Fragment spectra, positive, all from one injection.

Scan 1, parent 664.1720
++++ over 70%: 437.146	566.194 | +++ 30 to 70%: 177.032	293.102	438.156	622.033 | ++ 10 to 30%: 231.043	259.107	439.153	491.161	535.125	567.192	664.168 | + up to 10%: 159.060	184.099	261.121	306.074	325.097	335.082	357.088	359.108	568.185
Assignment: Neutral losses: H3PO4 to 566.194, C5H7NO3 to 535.125. Observed at 2.4 min.

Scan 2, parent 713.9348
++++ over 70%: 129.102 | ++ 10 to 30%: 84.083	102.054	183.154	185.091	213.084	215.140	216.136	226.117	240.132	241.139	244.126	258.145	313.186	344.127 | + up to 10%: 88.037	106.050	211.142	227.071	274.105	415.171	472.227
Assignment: By mass alone: 106.050 C3H8NO3+, 102.054 C4H8NO2+. Observed at 3.8 min.

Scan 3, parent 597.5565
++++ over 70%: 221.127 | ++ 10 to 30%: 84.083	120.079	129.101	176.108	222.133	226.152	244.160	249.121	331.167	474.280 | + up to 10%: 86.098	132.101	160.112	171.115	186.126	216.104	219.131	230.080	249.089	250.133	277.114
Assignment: Tentative formulas, best first: C36H73N2O4+, score 0.23. By mass alone: 160.112 C11H14N+. Observed at 4.1 min.

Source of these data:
Organism or sample type: Mus musculus
MS platform: maXis
This injection: background: antibiotic treated (ampicillin, vancomycin, neomycin, metronidazole); treatment: gavage of Taurocholic acid; extract: methanol-water (7:3); health: healthy; material: esophagus; method: C18 reverse phase, ESI positive, maXis Impact HD
Study: Antibiotic Mice All Tissue
